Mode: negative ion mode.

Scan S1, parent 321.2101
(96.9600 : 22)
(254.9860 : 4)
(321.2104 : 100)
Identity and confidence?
Ion C16H33O4S-, likely [M-H]- of C16H34O4S; structure open. Class: Organic sulfuric acids and derivatives. Estimated probability 0.86.
Fragment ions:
  321.2104 C16H33O4S- (precursor)
  96.9600 HO4S-
Candidates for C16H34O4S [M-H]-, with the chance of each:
  2-hexyldecyl hydrogen sulfate, CCCCCCCCC(CCCCCC)COS(=O)(=O)O: 0.09
  Hexadecyl sulfate, CCCCCCCCCCCCCCCCOS(=O)(=O)O: 0.06
  2,5-dimethyltetradecyl hydrogen sulfate, CCCCCCCCCC(C)CCC(C)COS(=O)(=O)O: 0.06
  2-heptylnonyl hydrogen sulfate, CCCCCCCC(CCCCCCC)COS(=O)(=O)O: 0.03
  not listed: 0.76

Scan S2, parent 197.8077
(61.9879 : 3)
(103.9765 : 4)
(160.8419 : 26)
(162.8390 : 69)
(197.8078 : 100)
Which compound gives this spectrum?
Reads as inorganic or metal-containing ion. This scan alone may not settle the call. Estimated probability 0.78.

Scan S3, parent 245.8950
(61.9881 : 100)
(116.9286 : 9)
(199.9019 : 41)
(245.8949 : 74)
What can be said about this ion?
Reads as inorganic or metal-containing ion. Estimated probability 0.80.

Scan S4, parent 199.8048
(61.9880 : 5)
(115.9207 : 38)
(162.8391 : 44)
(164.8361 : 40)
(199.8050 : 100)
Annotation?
Reads as inorganic or metal-containing ion. Estimated probability 0.65.

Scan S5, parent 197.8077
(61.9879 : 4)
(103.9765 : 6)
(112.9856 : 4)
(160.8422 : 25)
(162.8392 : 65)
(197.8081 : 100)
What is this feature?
Reads as inorganic or metal-containing ion. This scan alone may not settle the call. Estimated probability 0.78.

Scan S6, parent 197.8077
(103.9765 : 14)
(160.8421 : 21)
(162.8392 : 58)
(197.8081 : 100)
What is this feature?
Reads as inorganic or metal-containing ion. This scan alone may not settle the call. Estimated probability 0.78.

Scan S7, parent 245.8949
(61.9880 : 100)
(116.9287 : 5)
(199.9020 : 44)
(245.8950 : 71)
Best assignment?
Reads as inorganic or metal-containing ion. Estimated probability 0.80.

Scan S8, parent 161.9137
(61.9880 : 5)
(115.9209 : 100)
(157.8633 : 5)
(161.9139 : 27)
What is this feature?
Reads as inorganic or metal-containing ion. This scan alone may not settle the call. Estimated probability 0.78.

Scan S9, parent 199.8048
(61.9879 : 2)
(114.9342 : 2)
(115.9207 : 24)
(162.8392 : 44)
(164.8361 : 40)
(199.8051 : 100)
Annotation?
Reads as inorganic or metal-containing ion. Estimated probability 0.65.

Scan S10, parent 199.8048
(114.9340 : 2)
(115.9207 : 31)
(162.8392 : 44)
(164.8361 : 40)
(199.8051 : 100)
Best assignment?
Reads as inorganic or metal-containing ion. Estimated probability 0.65.

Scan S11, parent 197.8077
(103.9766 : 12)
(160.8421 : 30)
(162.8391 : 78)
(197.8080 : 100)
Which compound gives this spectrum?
Reads as inorganic or metal-containing ion. Estimated probability 0.80.

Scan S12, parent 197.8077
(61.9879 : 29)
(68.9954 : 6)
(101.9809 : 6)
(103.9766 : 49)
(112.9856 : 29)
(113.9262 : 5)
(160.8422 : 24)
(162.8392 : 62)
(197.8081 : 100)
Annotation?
Reads as inorganic or metal-containing ion. Estimated probability 0.80.

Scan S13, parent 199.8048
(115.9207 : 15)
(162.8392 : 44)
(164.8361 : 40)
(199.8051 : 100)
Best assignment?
Reads as inorganic or metal-containing ion. Estimated probability 0.65.

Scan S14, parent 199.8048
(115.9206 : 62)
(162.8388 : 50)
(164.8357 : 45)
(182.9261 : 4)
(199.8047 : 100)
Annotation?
Reads as inorganic or metal-containing ion. Estimated probability 0.65.

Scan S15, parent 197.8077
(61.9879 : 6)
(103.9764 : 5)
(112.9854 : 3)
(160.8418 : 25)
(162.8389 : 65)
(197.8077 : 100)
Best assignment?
Reads as inorganic or metal-containing ion. This scan alone may not settle the call. Estimated probability 0.78.
